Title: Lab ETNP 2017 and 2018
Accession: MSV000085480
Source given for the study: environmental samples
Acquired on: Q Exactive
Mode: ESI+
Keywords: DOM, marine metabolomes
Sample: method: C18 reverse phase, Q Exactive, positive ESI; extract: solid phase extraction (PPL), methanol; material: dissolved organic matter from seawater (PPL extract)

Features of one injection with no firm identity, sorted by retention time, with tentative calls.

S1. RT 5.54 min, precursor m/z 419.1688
strong (>30%): 419.169 [C22H27O8+ precursor]
medium (5-30%): 401.155 373.163 383.191 355.152 337.180 401.201 383.143 357.168 359.194 337.144 [C21H21O4+ (CH6O4 lost)] 225.128 [C16H17O+ (C6H10O7 lost)] 365.176 341.139 [C20H21O5+ (C2H6O3 lost)]
Result: Ion formula probably C22H27O8+. (p = 0.73)

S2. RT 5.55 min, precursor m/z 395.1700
strong (>30%): 395.168 [C20H27O8+ precursor] 377.161 [C20H25O7+ (H2O lost)] 331.154 [C19H23O5+ (CH2O2 + H2O lost)] 359.149 [C20H23O6+ (2 H2O lost)] 360.148 378.157 271.133 [C17H19O3+ (C3H8O5 lost)] 299.128 [C18H19O4+ (C2H8O4 lost)] 313.143 [C19H21O4+ (CH6O4 lost)]
medium (5-30%): 119.086 [C9H11+] 285.149 [C18H21O3+ (C2H6O5 lost)] 349.167 269.154 [C18H21O2+ (C2H6O6 lost)] 317.139 [C18H21O5+ (C2H6O3 lost)]
Result: The ion is C20H27O8+. A better scan would help confirm this. (p = 0.97)

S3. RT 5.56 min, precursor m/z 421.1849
strong (>30%): 421.186 [C22H29O8+ precursor] 403.178
medium (5-30%): 385.164 [C22H25O6+ (2 H2O lost)] 357.171 [C21H25O5+ (CH2O2 + H2O lost)] 339.160 [C21H23O4+ (CH6O4 lost)] 297.149 [C19H21O3+ (C3H8O5 lost)] 404.175 311.164 [C20H23O3+ (C2H6O5 lost)] 375.184 283.133 [C18H19O3+ (C4H10O5 lost)] 403.136 343.156 386.168 123.081 [C8H11O+]
Result: Likely formula C22H28O8 ([M+H]+, ion C22H29O8+). (p = 0.85)

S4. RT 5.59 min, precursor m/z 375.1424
strong (>30%): 375.142 [C20H23O7+ precursor]
medium (5-30%): 357.171 357.133 [C20H21O6+ (H2O lost)] 311.165 329.176 329.138 [C19H21O5+ (CH2O2 lost)] 339.160 269.153 [C18H21O2+ (C2H2O5 lost)] 311.128 [C19H19O4+ (CH2O2 + H2O lost)] 293.153 313.142 [C19H21O4+ (CH2O3 lost)]
weak (<5%): 297.149 [C19H21O3+ (CH2O4 lost)] 283.168 157.101 [C12H13+]
Result: Ion formula probably C20H23O7+. Another ion of the same compound would help confirm this. (p = 0.54)

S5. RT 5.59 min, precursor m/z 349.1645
strong (>30%): 349.166 [C19H25O6+ precursor] 331.156 285.149 [C18H21O3+ (CH2O2 + H2O lost)] 303.160 [C18H23O4+ (CH2O2 lost)] 313.144 [C19H21O4+ (2 H2O lost)]
medium (5-30%): 267.138 [C18H19O2+ (CH6O4 lost)] 243.138 [C16H19O2+ (C3H6O4 lost)] 257.153 [C17H21O2+ (C2H4O4 lost)] 239.143 [C17H19O+ (C2H6O5 lost)] 197.132 [C15H17+ (C4H8O6 lost)] 331.117 157.101 [C12H13+ (C7H12O6 lost)] 271.133 [C17H19O3+ (C2H6O3 lost)] 225.127 [C16H17O+ (C3H8O5 lost)]
Result: Likely formula C19H24O6 ([M+H]+, ion C19H25O6+). (p = 0.85)

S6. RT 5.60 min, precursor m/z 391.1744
strong (>30%): 149.023 [C8H5O3+] 391.175 [C21H27O7+ precursor] 373.167
medium (5-30%): 327.160 [C20H23O4+ (CH2O2 + H2O lost)] 355.155 [C21H23O5+ (2 H2O lost)] 345.171 167.034 [C8H7O4+] 309.148 [C20H21O3+ (CH6O4 lost)] 267.138 [C18H19O2+ (C3H8O5 lost)] 313.144 [C19H21O4+ (C2H6O3 lost)] 299.164 [C19H23O3+ (C2H4O4 lost)] 281.154 [C19H21O2+ (C2H6O5 lost)] 285.150 [C18H21O3+ (C3H6O4 lost)] 173.097 [C12H13O+]
Result: Likely formula C21H26O7 ([M+H]+, ion C21H27O7+). (p = 0.76).
Ranked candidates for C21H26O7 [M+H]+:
Salvinorin B, COC(=O)C1CC(O)C(=O)C2C1(C)CCC1C(=O)OC(c3ccoc3)CC12C: 0.24
C=C1CC23CC1(O)CCC2C12C=COC(O1)C(C)(C(=O)OC)C2C3C(=O)OC: 0.10
CCOC(=O)C1CC(O)CC2C1C1CC3(OC(c4ccoc4)CC23C)C(=O)O1: 0.06
none of these: 0.60

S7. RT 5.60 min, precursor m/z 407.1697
strong (>30%): 407.169 [C21H27O8+ precursor] 389.156
medium (5-30%): 371.145 343.155 [C20H23O5+ (CH2O2 + H2O lost)] 361.165 [C20H25O6+ (CH2O2 lost)] 371.191 325.143 [C20H21O4+ (CH6O4 lost)] 255.138 [C17H19O2+ (C4H8O6 lost)] 283.133 [C18H19O3+ (C3H8O5 lost)] 389.200 301.143 [C18H21O4+ (C3H6O4 lost)] 325.180 297.148 [C19H21O3+ (C2H6O5 lost)] 329.139 [C19H21O5+ (C2H6O3 lost)]
Result: Likely formula C21H26O8 ([M+H]+, ion C21H27O8+). (p = 0.83)

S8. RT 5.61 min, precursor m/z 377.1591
strong (>30%): 377.159 [C20H25O7+ precursor] 359.150 [C20H23O6+ (H2O lost)]
medium (5-30%): 313.144 [C19H21O4+ (CH2O2 + H2O lost)] 235.152 341.138 [C20H21O5+ (2 H2O lost)] 331.155 [C19H23O5+ (CH2O2 lost)] 359.187 295.133 [C19H19O3+ (CH6O4 lost)] 341.176 285.148 [C18H21O3+ (C2H4O4 lost)] 299.128 [C18H19O4+ (C2H6O3 lost)] 225.128 [C16H17O+ (C4H8O6 lost)] 271.133 [C17H19O3+ (C3H6O4 lost)] 267.138 [C18H19O2+ (C2H6O5 lost)]
Result: Likely formula C20H24O7 ([M+H]+, ion C20H25O7+). (p = 0.84).
Ranked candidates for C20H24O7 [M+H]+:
Ailanthone, C=C1C(O)C2(O)OCC34C(CC5C(C)=CC(=O)C(O)C5(C)C23)OC(=O)CC14: 0.29
Shinjudilactone, CC1=CC(=O)C(O)C2(C)C1CC1OC(=O)CC3C(C)C4(O)C(=O)OCC13C42: 0.07
CC1CC23OC(=O)C4C5(O)OC(C)(CC5C)C(=O)C5=CC2C(O)C1(C)OC543: 0.06
CC1C(=O)OC2CC34C5CC(C(C)(C)C)C36CC(=O)OC6OC4(C(=O)O5)C21: 0.04
none of these: 0.54

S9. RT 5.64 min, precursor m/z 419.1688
strong (>30%): 419.168 [C22H27O8+ precursor]
medium (5-30%): 401.152 355.154 [C21H23O5+ (CH2O2 + H2O lost)] 401.199 383.143 383.192 373.162 337.177 267.138 [C18H19O2+ (C4H8O6 lost)] 355.191 337.147 327.159 [C20H23O4+ (C2H4O4 lost)]
weak (<5%): 341.139 [C20H21O5+ (C2H6O3 lost)] 357.168
Result: Ion formula probably C22H27O8+. A better scan would help confirm this. (p = 0.89)

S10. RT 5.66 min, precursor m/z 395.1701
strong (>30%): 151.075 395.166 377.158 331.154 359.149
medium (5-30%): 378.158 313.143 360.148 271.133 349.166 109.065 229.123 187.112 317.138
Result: Precursor loses 2 H2O to 359.149, CH2O2 + H2O to 331.154. By mass alone: 109.065 C7H9O+. No formula scored well. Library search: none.

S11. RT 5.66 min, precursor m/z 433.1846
strong (>30%): 433.185 [C23H29O8+ precursor]
medium (5-30%): 415.173 369.168 397.160 387.182 [C22H27O6+ (CH2O2 lost)] 309.148 [C20H21O3+ (C3H8O5 lost)] 351.158 [C22H23O4+ (CH6O4 lost)] 119.085 [C9H11+] 197.096 [C14H13O+] 281.153 [C19H21O2+ (C4H8O6 lost)] 415.219 107.086 [C8H11+] 323.164 [C21H23O3+ (C2H6O5 lost)] 95.049 [C6H7O+]
Result: Likely formula C23H28O8 ([M+H]+, ion C23H29O8+). (p = 0.85)

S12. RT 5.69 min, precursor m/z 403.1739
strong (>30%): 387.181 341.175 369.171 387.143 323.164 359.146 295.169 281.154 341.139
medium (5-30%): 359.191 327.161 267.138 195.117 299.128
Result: Reads as metal adduct ion. (p = 0.76)

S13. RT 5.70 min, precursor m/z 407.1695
strong (>30%): 407.168 [C21H27O8+ precursor] 389.157
medium (5-30%): 371.148 [C21H23O6+ (2 H2O lost)] 343.153 [C20H23O5+ (CH2O2 + H2O lost)] 371.186 361.164 [C20H25O6+ (CH2O2 lost)] 325.143 [C20H21O4+ (CH6O4 lost)] 297.148 [C19H21O3+ (C2H6O5 lost)] 325.180 255.138 [C17H19O2+ (C4H8O6 lost)] 389.198 241.122 [C16H17O2+ (C5H10O6 lost)] 283.133 [C18H19O3+ (C3H8O5 lost)] 109.065 [C7H9O+]
Result: Ion formula probably C21H27O8+. (p = 0.86)

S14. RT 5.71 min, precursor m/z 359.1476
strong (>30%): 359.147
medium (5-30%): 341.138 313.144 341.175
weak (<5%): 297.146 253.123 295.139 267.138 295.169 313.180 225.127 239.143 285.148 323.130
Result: Precursor loses H2O to 341.138, C2H2O3 to 285.148. No formula scored well. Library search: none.

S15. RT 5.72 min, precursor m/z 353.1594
strong (>30%): 335.147 353.159 [C18H25O7+ precursor] 289.143 [C17H21O4+ (CH2O2 + H2O lost)] 317.138 [C18H21O5+ (2 H2O lost)] 229.122 [C15H17O2+ (C3H8O5 lost)] 271.133 [C17H19O3+ (CH6O4 lost)] 336.150 307.152 275.128 [C16H19O4+ (C2H6O3 lost)] 187.112 [C13H15O+ (C5H10O6 lost)] 243.138 [C16H19O2+ (C2H6O5 lost)] 318.140 159.117 [C12H15+ (C6H10O7 lost)] 317.175
Result: Likely formula C18H24O7 ([M+H]+, ion C18H25O7+). (p = 0.91)

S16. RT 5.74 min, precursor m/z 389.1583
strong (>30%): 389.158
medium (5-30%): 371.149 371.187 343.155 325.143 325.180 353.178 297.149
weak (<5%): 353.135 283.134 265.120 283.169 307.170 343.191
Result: Ion formula probably C19H26NaO7+.

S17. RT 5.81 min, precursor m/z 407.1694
strong (>30%): 407.168 [C21H27O8+ precursor] 389.159 [C21H25O7+ (H2O lost)]
medium (5-30%): 343.154 [C20H23O5+ (CH2O2 + H2O lost)] 371.148 [C21H23O6+ (2 H2O lost)] 371.186 389.198 361.163 325.180 325.143 [C20H21O4+ (CH6O4 lost)] 301.143 [C18H21O4+ (C3H6O4 lost)] 343.190 255.138 [C17H19O2+ (C4H8O6 lost)] 283.133 [C18H19O3+ (C3H8O5 lost)] 178.159
Result: Likely formula C21H26O8 ([M+H]+, ion C21H27O8+). (p = 0.83)

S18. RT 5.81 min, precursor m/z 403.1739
strong (>30%): 403.174 [C22H27O7+ precursor]
medium (5-30%): 385.164 [C22H25O6+ (H2O lost)] 339.159 [C21H23O4+ (CH2O2 + H2O lost)] 357.171 [C21H25O5+ (CH2O2 lost)] 367.151 362.165
weak (<5%): 297.148 [C19H21O3+ (C3H6O4 lost)] 341.174 [C21H25O4+ (CH2O3 lost)] 343.154 [C20H23O5+ (C2H4O2 lost)] 279.138 [C19H19O2+ (C3H8O5 lost)] 325.144 [C20H21O4+ (C2H6O3 lost)] 321.148 [C21H21O3+ (CH6O4 lost)] 385.204 269.154 [C18H21O2+ (C4H6O5 lost)]
Result: Ion formula probably C22H27O7+. A better scan would help confirm this. (p = 0.79)

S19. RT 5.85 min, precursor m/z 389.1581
strong (>30%): 389.158 [C21H25O7+ precursor]
medium (5-30%): 371.149 [C21H23O6+ (H2O lost)] 371.186 325.144 [C20H21O4+ (CH2O2 + H2O lost)] 343.154 [C20H23O5+ (CH2O2 lost)] 285.147 325.181 353.175 327.158 [C20H23O4+ (CH2O3 lost)] 297.149 [C19H21O3+ (C2H4O4 lost)]
weak (<5%): 353.140 343.189 283.133 [C18H19O3+ (C3H6O4 lost)] 307.169
Result: Ion formula probably C21H25O7+. Another ion of the same compound would help confirm this. (p = 0.82)

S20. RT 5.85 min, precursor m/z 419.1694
strong (>30%): 419.168 [C22H27O8+ precursor]
medium (5-30%): 401.152 401.199 383.143 383.190 355.192 355.154 [C21H23O5+ (CH2O2 + H2O lost)] 373.161 173.096 [C12H13O+] 107.086 [C8H11+] 313.143 [C19H21O4+ (C3H6O4 lost)] 295.132 [C19H19O3+ (C3H8O5 lost)] 267.137 [C18H19O2+ (C4H8O6 lost)] 145.101 [C11H13+]
Result: The ion is C22H27O8+. A better scan would help confirm this. (p = 0.92)

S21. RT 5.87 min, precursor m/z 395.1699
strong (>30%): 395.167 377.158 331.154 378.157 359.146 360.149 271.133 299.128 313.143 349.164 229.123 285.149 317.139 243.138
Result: Precursor loses CH2O2 to 349.164, CH2O2 + H2O to 331.154. No formula scored well. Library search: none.

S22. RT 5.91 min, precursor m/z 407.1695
strong (>30%): 407.169 [C21H27O8+ precursor] 389.155
medium (5-30%): 371.149 [C21H23O6+ (2 H2O lost)] 371.186 389.199 361.161 343.152 283.133 [C18H19O3+ (C3H8O5 lost)] 325.143 [C20H21O4+ (CH6O4 lost)] 297.148 [C19H21O3+ (C2H6O5 lost)] 325.180 255.138 [C17H19O2+ (C4H8O6 lost)] 343.192 301.143 [C18H21O4+ (C3H6O4 lost)]
Result: The ion is C21H27O8+. (p = 0.96)

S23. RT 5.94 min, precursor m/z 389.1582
strong (>30%): 389.158 [C21H25O7+ precursor]
medium (5-30%): 371.149 [C21H23O6+ (H2O lost)] 371.188 343.155 [C20H23O5+ (CH2O2 lost)] 325.180 325.143 [C20H21O4+ (CH2O2 + H2O lost)] 353.176 297.149 [C19H21O3+ (C2H4O4 lost)] 327.158 [C20H23O4+ (CH2O3 lost)]
weak (<5%): 307.169 343.191 255.138 [C17H19O2+ (C4H6O5 lost)] 171.117 [C13H15+] 353.138 [C21H21O5+ (2 H2O lost)]
Result: Ion formula probably C21H25O7+. A better scan would help confirm this. (p = 0.78)

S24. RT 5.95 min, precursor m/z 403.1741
strong (>30%): 403.174 [C22H27O7+ precursor]
medium (5-30%): 385.165 [C22H25O6+ (H2O lost)] 339.159 [C21H23O4+ (CH2O2 + H2O lost)] 357.170 [C21H25O5+ (CH2O2 lost)] 297.149 [C19H21O3+ (C3H6O4 lost)] 385.205 367.151 311.164 [C20H23O3+ (C2H4O4 lost)] 362.163 341.173 367.196 321.148 [C21H21O3+ (CH6O4 lost)]
weak (<5%): 279.138 [C19H19O2+ (C3H8O5 lost)] 293.154 [C20H21O2+ (C2H6O5 lost)]
Result: Ion formula probably C22H27O7+. Another ion of the same compound would help confirm this. (p = 0.86)

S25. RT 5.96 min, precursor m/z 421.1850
strong (>30%): 421.185 [C22H29O8+ precursor] 403.175 [C22H27O7+ (H2O lost)]
medium (5-30%): 385.162 357.170 [C21H25O5+ (CH2O2 + H2O lost)] 375.182 297.148 [C19H21O3+ (C3H8O5 lost)] 339.159 [C21H23O4+ (CH6O4 lost)] 107.085 [C8H11+] 133.101 [C10H13+] 311.164 [C20H23O3+ (C2H6O5 lost)] 343.155 [C20H23O5+ (C2H6O3 lost)] 315.159 [C19H23O4+ (C3H6O4 lost)] 361.166 [C20H25O6+ (C2H4O2 lost)] 283.133 [C18H19O3+ (C4H10O5 lost)]
Result: Likely formula C22H28O8 ([M+H]+, ion C22H29O8+). (p = 0.86).
Ranked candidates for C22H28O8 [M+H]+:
CC1CC12C(=O)C1=C(C(=O)C2O)C2(C)CCCC(C)(CC(=O)O)C2C(O)C1OC=O: 0.10
none of these: 0.90

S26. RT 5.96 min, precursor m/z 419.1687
strong (>30%): 419.168 [C22H27O8+ precursor]
medium (5-30%): 401.152 401.207 355.153 [C21H23O5+ (CH2O2 + H2O lost)] 373.163 [C21H25O6+ (CH2O2 lost)] 383.142 355.190 383.191 267.138 [C18H19O2+ (C4H8O6 lost)] 337.179 313.143 [C19H21O4+ (C3H6O4 lost)] 225.128 [C16H17O+ (C6H10O7 lost)] 341.139 [C20H21O5+ (C2H6O3 lost)] 209.133 [C16H17+]
Result: The ion is C22H27O8+. (p = 0.93)

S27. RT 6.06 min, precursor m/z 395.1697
strong (>30%): 395.170 [C20H27O8+ precursor] 377.156 331.154 [C19H23O5+ (CH2O2 + H2O lost)] 359.149 [C20H23O6+ (2 H2O lost)] 378.158 360.148 313.144 [C19H21O4+ (CH6O4 lost)] 285.148 [C18H21O3+ (C2H6O5 lost)] 271.133 [C17H19O3+ (C3H8O5 lost)] 317.138 [C18H21O5+ (C2H6O3 lost)] 349.162 359.185 377.206 225.129
Result: Likely formula C20H26O8 ([M+H]+, ion C20H27O8+). (p = 0.93)

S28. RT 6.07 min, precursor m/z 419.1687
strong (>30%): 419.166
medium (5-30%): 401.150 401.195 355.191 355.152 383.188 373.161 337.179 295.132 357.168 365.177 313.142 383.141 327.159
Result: Precursor loses CH2O2 + H2O to 355.152. No formula scored well. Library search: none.

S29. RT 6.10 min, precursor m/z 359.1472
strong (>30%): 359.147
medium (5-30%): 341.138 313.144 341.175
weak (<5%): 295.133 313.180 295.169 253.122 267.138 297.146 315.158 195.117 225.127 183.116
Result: Precursor loses H2O to 341.138, CO2 to 315.158, C6H8O6 to 183.116. No formula scored well. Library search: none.
